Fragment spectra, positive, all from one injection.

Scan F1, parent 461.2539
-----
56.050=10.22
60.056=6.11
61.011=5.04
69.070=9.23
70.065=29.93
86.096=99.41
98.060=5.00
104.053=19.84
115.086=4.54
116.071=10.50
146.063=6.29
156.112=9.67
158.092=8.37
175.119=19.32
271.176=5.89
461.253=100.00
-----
C19H37N6O5S+; most likely C19H36N6O5S as [M+H]+. No structure assigned. Confidence 0.85. tR 229 s.
Peak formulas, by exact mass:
- m/z 56.050 C3H6N+
- m/z 61.011 C2H5S+
- m/z 69.070 C5H9+
- m/z 70.065 C4H8N+
- m/z 86.096 C5H12N+
- m/z 98.060 C5H8NO+
- m/z 104.053 C4H10NS+
- m/z 115.086 C5H11N2O+
- m/z 116.071 C5H10NO2+
- m/z 146.063 C6H12NOS+
- m/z 156.112 C7H14N3O+
- m/z 158.092 C6H12N3O2+
- m/z 175.119 C6H15N4O2+
- m/z 271.176 C12H23N4O3+
- m/z 461.253 precursor

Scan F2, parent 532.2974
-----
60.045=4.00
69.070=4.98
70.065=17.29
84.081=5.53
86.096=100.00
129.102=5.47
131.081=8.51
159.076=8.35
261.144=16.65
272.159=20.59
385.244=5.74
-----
C23H42N5O9+; most likely C23H41N5O9 as [M+H]+. No structure assigned. Confidence 0.83. tR 229 s.
Peak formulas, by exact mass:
- m/z 60.045 C2H6NO+
- m/z 69.070 C5H9+
- m/z 70.065 C4H8N+
- m/z 84.081 C5H10N+
- m/z 86.096 C5H12N+
- m/z 131.081 C5H11N2O2+
- m/z 159.076 C6H11N2O3+
- m/z 261.144 C11H21N2O5+
- m/z 272.159 C12H22N3O4+

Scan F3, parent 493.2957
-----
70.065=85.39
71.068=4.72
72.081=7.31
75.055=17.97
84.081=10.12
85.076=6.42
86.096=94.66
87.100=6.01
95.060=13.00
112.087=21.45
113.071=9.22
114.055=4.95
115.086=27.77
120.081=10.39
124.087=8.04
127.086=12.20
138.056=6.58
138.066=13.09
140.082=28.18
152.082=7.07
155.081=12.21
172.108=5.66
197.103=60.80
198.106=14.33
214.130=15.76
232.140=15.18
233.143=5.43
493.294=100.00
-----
Fragments with one fitting formula: 172.108 C7H14N3O2+, 140.082 C6H10N3O+, 138.066 C6H8N3O+, 127.086 C6H11N2O+, 124.087 C6H10N3+, 115.086 C5H11N2O+, 114.055 C5H8NO2+, 113.071 C5H9N2O+, 112.087 C5H10N3+, 95.060 C5H7N2+, 86.096 C5H12N+, 85.076 C4H9N2+, 84.081 C5H10N+, 75.055 C2H7N2O+, 72.081 C4H10N+, 70.065 C4H8N+. No formula scored well. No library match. tR 229 s.

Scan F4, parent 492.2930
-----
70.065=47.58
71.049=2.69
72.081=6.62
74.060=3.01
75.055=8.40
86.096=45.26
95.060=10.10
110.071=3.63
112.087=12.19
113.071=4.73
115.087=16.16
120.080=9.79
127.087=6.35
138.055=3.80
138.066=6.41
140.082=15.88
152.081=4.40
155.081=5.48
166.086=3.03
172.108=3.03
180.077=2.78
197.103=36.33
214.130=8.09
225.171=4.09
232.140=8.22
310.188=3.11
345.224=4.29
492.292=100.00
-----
C23H38N7O5+; most likely C23H37N7O5 as [M+H]+. No structure assigned. Confidence 0.80. tR 229 s.
Peak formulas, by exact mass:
- m/z 70.065 C4H8N+
- m/z 71.049 C4H7O+
- m/z 72.081 C4H10N+
- m/z 74.060 C3H8NO+
- m/z 75.055 C2H7N2O+
- m/z 86.096 C5H12N+
- m/z 95.060 C5H7N2+
- m/z 110.071 C5H8N3+
- m/z 112.087 C5H10N3+
- m/z 113.071 C5H9N2O+
- m/z 115.087 C5H11N2O+
- m/z 127.087 C6H11N2O+
- m/z 138.055 C7H8NO2+
- m/z 138.066 C6H8N3O+
- m/z 140.082 C6H10N3O+
- m/z 152.081 C7H10N3O+
- m/z 155.081 C7H11N2O2+
- m/z 166.086 C9H12NO2+
- m/z 172.108 C7H14N3O2+
- m/z 180.077 C8H10N3O2+
- m/z 197.103 C8H13N4O2+
- m/z 214.130 C8H16N5O2+
- m/z 225.171 C11H21N4O+
- m/z 232.140 C8H18N5O3+
- m/z 345.224 C14H29N6O4+
- m/z 492.292 precursor

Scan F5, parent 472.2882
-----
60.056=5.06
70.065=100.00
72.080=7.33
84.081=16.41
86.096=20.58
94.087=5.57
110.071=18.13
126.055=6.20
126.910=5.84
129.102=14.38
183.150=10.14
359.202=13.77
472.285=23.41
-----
Fragments with one fitting formula: 126.055 C6H8NO2+, 110.071 C5H8N3+, 86.096 C5H12N+, 84.081 C5H10N+, 72.080 C4H10N+, 70.065 C4H8N+. No formula scored well. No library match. tR 227 s.

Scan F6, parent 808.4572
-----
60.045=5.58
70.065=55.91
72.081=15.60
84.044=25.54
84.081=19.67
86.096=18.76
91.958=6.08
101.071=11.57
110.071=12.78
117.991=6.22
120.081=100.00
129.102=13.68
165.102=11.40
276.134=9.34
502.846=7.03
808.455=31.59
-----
Fragments with one fitting formula: 165.102 C9H13N2O+, 110.071 C5H8N3+, 101.071 C4H9N2O+, 86.096 C5H12N+, 84.081 C5H10N+, 84.044 C4H6NO+, 72.081 C4H10N+, 70.065 C4H8N+, 60.045 C2H6NO+. No formula scored well. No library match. tR 229 s.

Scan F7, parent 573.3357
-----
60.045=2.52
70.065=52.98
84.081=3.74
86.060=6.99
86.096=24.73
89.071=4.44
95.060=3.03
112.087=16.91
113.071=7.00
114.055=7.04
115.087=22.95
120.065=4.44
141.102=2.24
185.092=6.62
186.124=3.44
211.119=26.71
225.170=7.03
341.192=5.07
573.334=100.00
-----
Fragments with one fitting formula: 115.087 C5H11N2O+, 114.055 C5H8NO2+, 113.071 C5H9N2O+, 112.087 C5H10N3+, 95.060 C5H7N2+, 89.071 C3H9N2O+, 86.096 C5H12N+, 86.060 C4H8NO+, 84.081 C5H10N+, 70.065 C4H8N+. No formula scored well. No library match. tR 228 s.

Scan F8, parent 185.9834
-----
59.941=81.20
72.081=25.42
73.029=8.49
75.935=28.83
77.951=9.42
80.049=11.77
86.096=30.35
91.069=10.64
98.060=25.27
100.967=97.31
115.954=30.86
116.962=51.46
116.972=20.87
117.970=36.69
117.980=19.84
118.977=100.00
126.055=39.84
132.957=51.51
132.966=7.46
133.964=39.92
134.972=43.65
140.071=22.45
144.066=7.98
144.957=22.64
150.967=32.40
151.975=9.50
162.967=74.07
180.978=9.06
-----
Likely inorganic or metal-containing ion. Confidence 0.80. tR 222 s.

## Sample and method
Sample origin: Mus musculus
Mass spectrometer: Q Exactive
Material: liver
Genotype: Baat knockout
Extract: 70% methanol
Study: BAAT knockout mouse metabolome
